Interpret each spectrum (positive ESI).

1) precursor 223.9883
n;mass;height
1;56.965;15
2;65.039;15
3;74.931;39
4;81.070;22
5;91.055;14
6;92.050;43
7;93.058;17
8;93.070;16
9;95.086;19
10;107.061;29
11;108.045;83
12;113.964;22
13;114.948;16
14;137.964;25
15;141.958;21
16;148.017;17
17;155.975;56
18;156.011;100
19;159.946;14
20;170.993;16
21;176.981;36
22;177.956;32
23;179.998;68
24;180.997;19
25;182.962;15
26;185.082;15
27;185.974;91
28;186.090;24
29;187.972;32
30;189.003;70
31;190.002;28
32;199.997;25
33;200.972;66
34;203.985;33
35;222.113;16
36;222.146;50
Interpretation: Likely iron adduct ion: FeC8H7N3Na+. (p = 0.94). Elutes at 2.5 min.

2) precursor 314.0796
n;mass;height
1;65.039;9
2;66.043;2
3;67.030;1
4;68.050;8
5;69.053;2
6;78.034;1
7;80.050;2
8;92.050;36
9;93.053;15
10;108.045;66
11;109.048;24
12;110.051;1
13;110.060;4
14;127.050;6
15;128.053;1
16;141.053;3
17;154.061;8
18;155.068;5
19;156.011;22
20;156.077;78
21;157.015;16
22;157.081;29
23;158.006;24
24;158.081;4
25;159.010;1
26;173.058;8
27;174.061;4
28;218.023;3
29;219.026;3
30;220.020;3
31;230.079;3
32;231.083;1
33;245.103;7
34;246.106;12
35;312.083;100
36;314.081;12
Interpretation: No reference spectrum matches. Formula: undetermined. Small ions: 156.077 C6H10N3O2+, 154.061 C6H8N3O2+, 127.050 C5H7N2O2+, 108.045 C6H6NO+, 92.050 C6H6N+, 65.039 C5H5+. Elutes at 2.4 min.

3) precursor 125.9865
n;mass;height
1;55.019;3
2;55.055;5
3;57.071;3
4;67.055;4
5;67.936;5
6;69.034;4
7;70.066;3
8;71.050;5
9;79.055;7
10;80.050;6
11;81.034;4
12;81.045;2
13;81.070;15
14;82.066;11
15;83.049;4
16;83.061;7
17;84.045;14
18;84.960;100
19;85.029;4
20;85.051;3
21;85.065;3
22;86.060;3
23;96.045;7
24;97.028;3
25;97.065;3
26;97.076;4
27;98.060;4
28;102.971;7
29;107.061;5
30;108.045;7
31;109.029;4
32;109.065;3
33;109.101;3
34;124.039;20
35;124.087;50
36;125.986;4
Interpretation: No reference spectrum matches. Formula: undetermined. Elutes at 2.5 min.

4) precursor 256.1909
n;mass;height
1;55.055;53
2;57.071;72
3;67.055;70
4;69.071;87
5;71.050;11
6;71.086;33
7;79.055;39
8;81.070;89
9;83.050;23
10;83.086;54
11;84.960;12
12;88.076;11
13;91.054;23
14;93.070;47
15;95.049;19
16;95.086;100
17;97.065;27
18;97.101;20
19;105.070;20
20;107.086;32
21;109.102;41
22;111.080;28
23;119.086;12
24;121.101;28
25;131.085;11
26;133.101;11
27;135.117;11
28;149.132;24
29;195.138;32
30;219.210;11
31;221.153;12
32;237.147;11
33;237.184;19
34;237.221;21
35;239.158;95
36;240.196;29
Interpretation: Ion C14H26NO3+, likely [M+NH4]+ of C14H22O3; structure open. (p = 0.75). Elutes at 2.5 min.
Annotated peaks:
55.055 = C4H7+
57.071 = C4H9+
67.055 = C5H7+
69.071 = C5H9+
71.050 = C4H7O+
71.086 = C5H11+
79.055 = C6H7+
81.070 = C6H9+
83.050 = C5H7O+
83.086 = C6H11+
91.054 = C7H7+
93.070 = C7H9+
95.049 = C6H7O+
95.086 = C7H11+
97.065 = C6H9O+
97.101 = C7H13+
105.070 = C8H9+
107.086 = C8H11+
109.102 = C8H13+
111.080 = C7H11O+
119.086 = C9H11+
121.101 = C9H13+
131.085 = C10H11+
133.101 = C10H13+
135.117 = C10H15+
149.132 = C11H17+
195.138 = C12H19O2+
221.153 = C14H21O2+

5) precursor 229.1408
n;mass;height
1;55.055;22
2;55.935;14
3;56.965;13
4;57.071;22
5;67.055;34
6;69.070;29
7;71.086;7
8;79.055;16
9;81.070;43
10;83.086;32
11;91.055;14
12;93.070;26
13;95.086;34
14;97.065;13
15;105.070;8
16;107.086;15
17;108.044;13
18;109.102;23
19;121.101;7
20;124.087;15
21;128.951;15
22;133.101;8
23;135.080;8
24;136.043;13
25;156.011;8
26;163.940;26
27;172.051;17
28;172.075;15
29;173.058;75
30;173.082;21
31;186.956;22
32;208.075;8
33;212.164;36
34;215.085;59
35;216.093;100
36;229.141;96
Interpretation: Best ion formula, uncertain: C10H22NaO4+. Another ion of the same compound would help confirm this. Elutes at 2.5 min.

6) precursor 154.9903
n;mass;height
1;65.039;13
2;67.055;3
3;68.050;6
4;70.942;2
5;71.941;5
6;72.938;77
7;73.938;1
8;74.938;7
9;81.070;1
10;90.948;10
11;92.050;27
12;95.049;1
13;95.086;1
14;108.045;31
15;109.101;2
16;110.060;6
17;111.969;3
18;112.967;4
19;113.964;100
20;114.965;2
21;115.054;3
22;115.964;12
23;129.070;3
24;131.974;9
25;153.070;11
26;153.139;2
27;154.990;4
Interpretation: Likely iron adduct ion: FeC4H7N2O+. This scan alone may not settle the call. (p = 0.92). Elutes at 2.5 min.

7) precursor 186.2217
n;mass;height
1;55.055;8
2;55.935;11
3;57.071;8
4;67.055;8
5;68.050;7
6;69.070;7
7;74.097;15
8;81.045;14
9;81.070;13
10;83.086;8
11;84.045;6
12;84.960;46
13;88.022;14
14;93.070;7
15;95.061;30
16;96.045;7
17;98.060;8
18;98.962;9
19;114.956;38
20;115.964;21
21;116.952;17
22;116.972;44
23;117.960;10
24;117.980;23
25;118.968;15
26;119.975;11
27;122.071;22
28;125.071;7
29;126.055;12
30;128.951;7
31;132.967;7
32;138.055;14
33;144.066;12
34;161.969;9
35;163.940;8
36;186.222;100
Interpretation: Best ion formula, uncertain: C12H28N+. This scan alone may not settle the call. Much of the strong signal is not assigned to this ion. Elutes at 2.5 min.

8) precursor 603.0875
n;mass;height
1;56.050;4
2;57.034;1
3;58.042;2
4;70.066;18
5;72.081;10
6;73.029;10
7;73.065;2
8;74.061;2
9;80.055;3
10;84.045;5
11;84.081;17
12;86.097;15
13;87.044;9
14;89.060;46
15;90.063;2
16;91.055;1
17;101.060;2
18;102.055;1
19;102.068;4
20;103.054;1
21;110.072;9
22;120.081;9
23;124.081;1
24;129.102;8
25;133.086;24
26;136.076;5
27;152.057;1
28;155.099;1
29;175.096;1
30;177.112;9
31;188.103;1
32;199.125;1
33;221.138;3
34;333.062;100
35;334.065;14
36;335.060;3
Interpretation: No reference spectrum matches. Formula: undetermined. Small ions: 136.076 C8H10NO+, 133.086 C6H13O3+, 129.102 C6H13N2O+, 120.081 C8H10N+, 110.072 C5H8N3+, 89.060 C4H9O2+, 87.044 C4H7O2+, 86.097 C5H12N+, 84.081 C5H10N+, 84.045 C4H6NO+, 73.029 C3H5O2+, 70.066 C4H8N+. Commonly read as 133.086 (polyethylene glycol unit), 89.060 (polyethylene glycol unit), 86.097 (leucine or isoleucine immonium), though other structures fit. Elutes at 2.4 min.

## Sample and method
Organism: Mus musculus
Instrument: Q Exactive
Study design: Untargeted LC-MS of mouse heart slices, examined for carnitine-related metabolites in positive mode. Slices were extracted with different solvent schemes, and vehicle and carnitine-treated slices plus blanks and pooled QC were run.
Run type: standard
Method: C8 column, positive mode, Q Exactive
Dataset: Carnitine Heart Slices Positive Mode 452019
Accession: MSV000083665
